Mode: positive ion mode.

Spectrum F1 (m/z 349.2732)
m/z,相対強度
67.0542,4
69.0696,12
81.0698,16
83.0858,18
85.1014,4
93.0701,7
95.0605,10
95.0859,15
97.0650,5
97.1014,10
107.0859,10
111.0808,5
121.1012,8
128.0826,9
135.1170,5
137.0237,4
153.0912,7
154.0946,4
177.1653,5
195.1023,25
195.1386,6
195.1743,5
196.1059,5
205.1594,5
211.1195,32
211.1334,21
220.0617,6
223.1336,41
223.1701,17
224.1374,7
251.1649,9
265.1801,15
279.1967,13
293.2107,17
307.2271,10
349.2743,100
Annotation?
Ion C22H37O3+, likely [M+H]+ of C22H36O3; structure open. Estimated probability 0.71. Retention 1737 s.
Fragment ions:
- 67.0542 C5H7+
- 69.0696 C5H9+
- 81.0698 C6H9+
- 83.0858 C6H11+
- 85.1014 C6H13+
- 93.0701 C7H9+
- 95.0859 C7H11+
- 97.0650 C6H9O+
- 97.1014 C7H13+
- 107.0859 C8H11+
- 111.0808 C7H11O+
- 121.1012 C9H13+
- 135.1170 C10H15+
- 137.0237 C7H5O3+
- 153.0912 C9H13O2+
- 195.1023 C11H15O3+
- 195.1386 C12H19O2+
- 195.1743 C13H23O+
- 205.1594 C14H21O+
- 211.1334 C12H19O3+
- 223.1336 C13H19O3+
- 223.1701 C14H23O2+
- 251.1649 C15H23O3+
- 265.1801 C16H25O3+
- 279.1967 C17H27O3+
- 293.2107 C18H29O3+
- 307.2271 C19H31O3+
- 349.2743 C22H37O3+ precursor

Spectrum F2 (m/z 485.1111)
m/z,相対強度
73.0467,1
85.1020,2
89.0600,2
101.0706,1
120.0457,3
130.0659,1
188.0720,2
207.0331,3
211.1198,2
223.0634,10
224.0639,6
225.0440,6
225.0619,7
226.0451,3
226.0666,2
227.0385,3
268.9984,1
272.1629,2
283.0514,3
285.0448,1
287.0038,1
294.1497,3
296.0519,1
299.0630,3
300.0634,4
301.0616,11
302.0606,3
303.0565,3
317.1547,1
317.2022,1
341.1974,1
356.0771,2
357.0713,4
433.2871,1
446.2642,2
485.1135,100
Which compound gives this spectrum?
Low-mass fragments fit 130.0659 C9H8N+, 101.0706 C4H9N2O+, 89.0600 C4H9O2+. Formula: undetermined. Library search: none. Retention 1703 s.

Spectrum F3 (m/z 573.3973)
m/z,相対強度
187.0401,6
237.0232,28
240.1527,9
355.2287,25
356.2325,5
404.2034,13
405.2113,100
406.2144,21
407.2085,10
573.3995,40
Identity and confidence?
Ion formula probably C30H62NaO4S2+. Estimated probability 0.63. Retention 1708 s.
Fragment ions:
- 237.0232 C6H14NaO4S2+
- 355.2287 C18H36NaO3S+
- 405.2113 C18H38NaO4S2+
- 573.3995 C30H62NaO4S2+ precursor

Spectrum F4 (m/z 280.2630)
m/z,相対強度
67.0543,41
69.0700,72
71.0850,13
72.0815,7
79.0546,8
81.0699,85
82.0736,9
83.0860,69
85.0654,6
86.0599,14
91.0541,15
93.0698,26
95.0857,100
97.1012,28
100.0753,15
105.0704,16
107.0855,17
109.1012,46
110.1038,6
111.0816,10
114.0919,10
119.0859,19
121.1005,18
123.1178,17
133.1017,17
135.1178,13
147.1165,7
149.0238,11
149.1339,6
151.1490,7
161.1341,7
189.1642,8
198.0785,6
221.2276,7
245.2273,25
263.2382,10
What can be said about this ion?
A weak lead: FA 18:2 amide, C18H33NO, [M+H]+. Estimated probability 0.65. Retention 1695 s.
Fragment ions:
- 67.0543 C5H7+
- 69.0700 C5H9+
- 71.0850 C5H11+
- 72.0815 C4H10N+
- 79.0546 C6H7+
- 81.0699 C6H9+
- 83.0860 C6H11+
- 85.0654 C5H9O+
- 86.0599 C4H8NO+
- 91.0541 C7H7+
- 93.0698 C7H9+
- 95.0857 C7H11+
- 97.1012 C7H13+
- 100.0753 C5H10NO+
- 105.0704 C8H9+
- 107.0855 C8H11+
- 109.1012 C8H13+
- 111.0816 C7H11O+
- 114.0919 C6H12NO+
- 119.0859 C9H11+
- 121.1005 C9H13+
- 123.1178 C9H15+
- 133.1017 C10H13+
- 135.1178 C10H15+
- 147.1165 C11H15+
- 151.1490 C11H19+
- 221.2276 C16H29+
- 245.2273 C18H29+
- 263.2382 C18H31O+

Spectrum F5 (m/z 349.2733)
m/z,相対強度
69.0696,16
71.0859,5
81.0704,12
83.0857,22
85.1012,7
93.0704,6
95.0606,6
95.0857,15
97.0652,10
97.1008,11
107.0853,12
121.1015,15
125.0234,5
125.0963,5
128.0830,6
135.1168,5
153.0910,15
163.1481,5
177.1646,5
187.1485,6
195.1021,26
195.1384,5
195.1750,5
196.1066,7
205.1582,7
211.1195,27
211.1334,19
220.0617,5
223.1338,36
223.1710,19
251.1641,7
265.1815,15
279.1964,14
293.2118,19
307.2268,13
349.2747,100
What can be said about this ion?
Ion C22H37O3+, likely [M+H]+ of C22H36O3; structure open. Estimated probability 0.71. Retention 1740 s.
Fragment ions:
- 69.0696 C5H9+
- 71.0859 C5H11+
- 81.0704 C6H9+
- 83.0857 C6H11+
- 85.1012 C6H13+
- 93.0704 C7H9+
- 95.0857 C7H11+
- 97.0652 C6H9O+
- 97.1008 C7H13+
- 107.0853 C8H11+
- 121.1015 C9H13+
- 125.0234 C6H5O3+
- 125.0963 C8H13O+
- 135.1168 C10H15+
- 153.0910 C9H13O2+
- 163.1481 C12H19+
- 177.1646 C13H21+
- 187.1485 C14H19+
- 195.1021 C11H15O3+
- 195.1384 C12H19O2+
- 195.1750 C13H23O+
- 205.1582 C14H21O+
- 211.1334 C12H19O3+
- 223.1338 C13H19O3+
- 251.1641 C15H23O3+
- 279.1964 C17H27O3+
- 293.2118 C18H29O3+
- 307.2268 C19H31O3+
- 349.2747 C22H37O3+ precursor

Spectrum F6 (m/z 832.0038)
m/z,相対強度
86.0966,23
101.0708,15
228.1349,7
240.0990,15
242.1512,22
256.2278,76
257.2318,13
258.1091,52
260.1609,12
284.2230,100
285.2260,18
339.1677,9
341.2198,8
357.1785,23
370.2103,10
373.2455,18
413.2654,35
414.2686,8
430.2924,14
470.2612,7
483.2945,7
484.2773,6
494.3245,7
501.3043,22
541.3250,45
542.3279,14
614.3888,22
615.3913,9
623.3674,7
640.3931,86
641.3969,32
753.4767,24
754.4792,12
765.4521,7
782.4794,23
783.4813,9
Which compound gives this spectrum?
Low-mass fragments fit 101.0708 C4H9N2O+, 86.0966 C5H12N+. Formula: undetermined. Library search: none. Retention 1740 s.

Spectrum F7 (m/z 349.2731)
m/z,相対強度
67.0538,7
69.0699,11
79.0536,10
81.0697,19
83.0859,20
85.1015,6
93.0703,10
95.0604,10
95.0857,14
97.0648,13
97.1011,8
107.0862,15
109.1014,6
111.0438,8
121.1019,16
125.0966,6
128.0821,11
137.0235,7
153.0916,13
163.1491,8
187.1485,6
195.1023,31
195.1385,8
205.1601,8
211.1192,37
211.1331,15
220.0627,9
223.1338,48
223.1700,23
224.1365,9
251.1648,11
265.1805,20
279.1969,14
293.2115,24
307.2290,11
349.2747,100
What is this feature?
Ion C22H37O3+, likely [M+H]+ of C22H36O3; structure open. Estimated probability 0.71. Retention 1741 s.
Fragment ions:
- 67.0538 C5H7+
- 69.0699 C5H9+
- 79.0536 C6H7+
- 81.0697 C6H9+
- 83.0859 C6H11+
- 85.1015 C6H13+
- 93.0703 C7H9+
- 95.0857 C7H11+
- 97.0648 C6H9O+
- 97.1011 C7H13+
- 107.0862 C8H11+
- 109.1014 C8H13+
- 111.0438 C6H7O2+
- 121.1019 C9H13+
- 125.0966 C8H13O+
- 137.0235 C7H5O3+
- 153.0916 C9H13O2+
- 163.1491 C12H19+
- 187.1485 C14H19+
- 195.1023 C11H15O3+
- 195.1385 C12H19O2+
- 205.1601 C14H21O+
- 211.1331 C12H19O3+
- 223.1338 C13H19O3+
- 223.1700 C14H23O2+
- 251.1648 C15H23O3+
- 265.1805 C16H25O3+
- 279.1969 C17H27O3+
- 293.2115 C18H29O3+
- 349.2747 C22H37O3+ precursor

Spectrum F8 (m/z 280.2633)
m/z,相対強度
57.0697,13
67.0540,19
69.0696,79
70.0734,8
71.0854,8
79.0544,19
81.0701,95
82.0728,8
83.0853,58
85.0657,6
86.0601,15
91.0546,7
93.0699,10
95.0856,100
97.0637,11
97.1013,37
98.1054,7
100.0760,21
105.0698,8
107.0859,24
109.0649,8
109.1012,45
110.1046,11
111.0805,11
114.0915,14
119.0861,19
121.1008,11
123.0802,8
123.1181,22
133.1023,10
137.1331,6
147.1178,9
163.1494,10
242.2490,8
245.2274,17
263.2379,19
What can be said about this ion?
A weak lead: FA 18:2 amide, C18H33NO, [M+H]+. Estimated probability 0.65. Retention 1697 s.
Fragment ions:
- 57.0697 C4H9+
- 67.0540 C5H7+
- 69.0696 C5H9+
- 71.0854 C5H11+
- 79.0544 C6H7+
- 81.0701 C6H9+
- 83.0853 C6H11+
- 85.0657 C5H9O+
- 86.0601 C4H8NO+
- 91.0546 C7H7+
- 93.0699 C7H9+
- 95.0856 C7H11+
- 97.1013 C7H13+
- 100.0760 C5H10NO+
- 105.0698 C8H9+
- 107.0859 C8H11+
- 109.0649 C7H9O+
- 109.1012 C8H13+
- 111.0805 C7H11O+
- 114.0915 C6H12NO+
- 119.0861 C9H11+
- 121.1008 C9H13+
- 123.0802 C8H11O+
- 133.1023 C10H13+
- 137.1331 C10H17+
- 147.1178 C11H15+
- 242.2490 C15H32NO+
- 245.2274 C18H29+
- 263.2379 C18H31O+

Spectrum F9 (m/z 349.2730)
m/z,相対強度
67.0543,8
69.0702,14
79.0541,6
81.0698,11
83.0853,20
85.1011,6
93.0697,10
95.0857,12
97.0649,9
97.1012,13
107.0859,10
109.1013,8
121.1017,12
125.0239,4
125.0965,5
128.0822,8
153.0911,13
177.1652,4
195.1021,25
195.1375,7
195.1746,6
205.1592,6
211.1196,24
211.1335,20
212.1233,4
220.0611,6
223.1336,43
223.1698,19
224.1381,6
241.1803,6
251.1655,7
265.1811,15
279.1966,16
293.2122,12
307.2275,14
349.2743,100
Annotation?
Ion C22H37O3+, likely [M+H]+ of C22H36O3; structure open. Estimated probability 0.71. Retention 1738 s.
Fragment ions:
- 67.0543 C5H7+
- 69.0702 C5H9+
- 79.0541 C6H7+
- 81.0698 C6H9+
- 83.0853 C6H11+
- 85.1011 C6H13+
- 93.0697 C7H9+
- 95.0857 C7H11+
- 97.0649 C6H9O+
- 97.1012 C7H13+
- 107.0859 C8H11+
- 109.1013 C8H13+
- 121.1017 C9H13+
- 125.0239 C6H5O3+
- 125.0965 C8H13O+
- 153.0911 C9H13O2+
- 195.1021 C11H15O3+
- 195.1375 C12H19O2+
- 195.1746 C13H23O+
- 205.1592 C14H21O+
- 211.1335 C12H19O3+
- 223.1336 C13H19O3+
- 223.1698 C14H23O2+
- 241.1803 C14H25O3+
- 251.1655 C15H23O3+
- 265.1811 C16H25O3+
- 279.1966 C17H27O3+
- 293.2122 C18H29O3+
- 307.2275 C19H31O3+
- 349.2743 C22H37O3+ precursor

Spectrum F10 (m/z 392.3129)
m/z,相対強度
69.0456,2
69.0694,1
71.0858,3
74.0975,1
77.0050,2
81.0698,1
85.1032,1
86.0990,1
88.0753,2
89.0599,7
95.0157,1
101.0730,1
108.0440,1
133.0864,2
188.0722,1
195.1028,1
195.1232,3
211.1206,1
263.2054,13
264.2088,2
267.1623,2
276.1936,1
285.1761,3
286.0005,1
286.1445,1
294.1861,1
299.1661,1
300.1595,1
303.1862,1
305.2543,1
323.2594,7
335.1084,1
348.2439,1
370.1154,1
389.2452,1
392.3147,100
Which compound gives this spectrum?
Composition C22H43NNaO3+; not identified further. This ion alone may not settle the call. Retention 1696 s.

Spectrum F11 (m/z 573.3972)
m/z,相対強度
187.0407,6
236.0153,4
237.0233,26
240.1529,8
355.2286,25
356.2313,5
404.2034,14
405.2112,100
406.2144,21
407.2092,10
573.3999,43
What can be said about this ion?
Ion formula probably C30H62NaO4S2+. Estimated probability 0.63. Retention 1709 s.
Fragment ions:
- 187.0407 C6H12NaO3S+
- 237.0233 C6H14NaO4S2+
- 355.2286 C18H36NaO3S+
- 405.2112 C18H38NaO4S2+
- 573.3999 C30H62NaO4S2+ precursor

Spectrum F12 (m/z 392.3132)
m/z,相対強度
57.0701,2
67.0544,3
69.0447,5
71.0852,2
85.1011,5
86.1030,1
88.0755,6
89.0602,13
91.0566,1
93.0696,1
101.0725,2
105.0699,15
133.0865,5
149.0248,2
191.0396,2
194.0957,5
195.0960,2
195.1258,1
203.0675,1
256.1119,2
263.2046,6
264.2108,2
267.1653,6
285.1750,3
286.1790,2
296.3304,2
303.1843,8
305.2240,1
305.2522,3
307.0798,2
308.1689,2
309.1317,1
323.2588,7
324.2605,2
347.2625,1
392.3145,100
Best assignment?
A weak lead: FA 18:1 amide of 2-(2-aminoethoxy)ethanol, C22H43NO3, [M+Na]+. This ion alone may not settle the call. Estimated probability 0.50. Retention 1698 s.
Fragment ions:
- 57.0701 C4H9+
- 67.0544 C5H7+
- 71.0852 C5H11+
- 85.1011 C6H13+
- 88.0755 C4H10NO+
- 93.0696 C7H9+
- 105.0699 C8H9+
- 323.2588 C20H35O3+
- 392.3145 C22H43NNaO3+ precursor

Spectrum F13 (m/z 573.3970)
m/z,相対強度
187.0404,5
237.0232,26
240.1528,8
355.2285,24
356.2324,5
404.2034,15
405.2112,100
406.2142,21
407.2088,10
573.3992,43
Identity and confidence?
Ion formula probably C30H62NaO4S2+. Estimated probability 0.63. Retention 1714 s.
Fragment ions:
- 187.0404 C6H12NaO3S+
- 237.0232 C6H14NaO4S2+
- 355.2285 C18H36NaO3S+
- 405.2112 C18H38NaO4S2+
- 573.3992 C30H62NaO4S2+ precursor

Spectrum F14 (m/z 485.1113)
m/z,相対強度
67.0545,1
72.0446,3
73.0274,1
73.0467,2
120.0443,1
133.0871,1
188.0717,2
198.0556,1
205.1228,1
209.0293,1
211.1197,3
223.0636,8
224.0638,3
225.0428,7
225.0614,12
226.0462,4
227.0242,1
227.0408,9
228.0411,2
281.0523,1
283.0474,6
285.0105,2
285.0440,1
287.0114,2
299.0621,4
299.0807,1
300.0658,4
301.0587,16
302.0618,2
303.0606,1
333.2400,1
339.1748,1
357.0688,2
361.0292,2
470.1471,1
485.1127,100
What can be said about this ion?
Low-mass fragments fit 72.0446 C3H6NO+, 67.0545 C5H7+. Formula: undetermined. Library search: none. Retention 1705 s.

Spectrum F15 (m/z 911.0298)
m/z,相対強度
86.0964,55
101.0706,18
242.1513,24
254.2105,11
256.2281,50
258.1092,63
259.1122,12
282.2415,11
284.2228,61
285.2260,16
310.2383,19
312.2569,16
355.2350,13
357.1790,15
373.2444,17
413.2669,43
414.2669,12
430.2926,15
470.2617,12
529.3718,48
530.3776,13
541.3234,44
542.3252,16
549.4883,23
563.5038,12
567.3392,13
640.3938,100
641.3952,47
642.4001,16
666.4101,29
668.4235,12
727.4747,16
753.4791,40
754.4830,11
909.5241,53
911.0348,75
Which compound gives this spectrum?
Low-mass fragments fit 101.0706 C4H9N2O+, 86.0964 C5H12N+. Formula: undetermined. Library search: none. Retention 1729 s.

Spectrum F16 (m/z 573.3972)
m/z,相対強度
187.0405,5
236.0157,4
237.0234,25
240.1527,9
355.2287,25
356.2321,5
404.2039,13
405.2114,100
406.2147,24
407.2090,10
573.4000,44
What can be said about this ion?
Ion formula probably C30H62NaO4S2+. Estimated probability 0.63. Retention 1712 s.
Fragment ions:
- 187.0405 C6H12NaO3S+
- 237.0234 C6H14NaO4S2+
- 355.2287 C18H36NaO3S+
- 405.2114 C18H38NaO4S2+
- 573.4000 C30H62NaO4S2+ precursor

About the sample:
Sample origin: Pseudomonas putida
Acquired on: maXis
Preparation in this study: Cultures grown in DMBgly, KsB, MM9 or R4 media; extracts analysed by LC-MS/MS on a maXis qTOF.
This injection: strain: BW11M1; medium: DMBgly
Project: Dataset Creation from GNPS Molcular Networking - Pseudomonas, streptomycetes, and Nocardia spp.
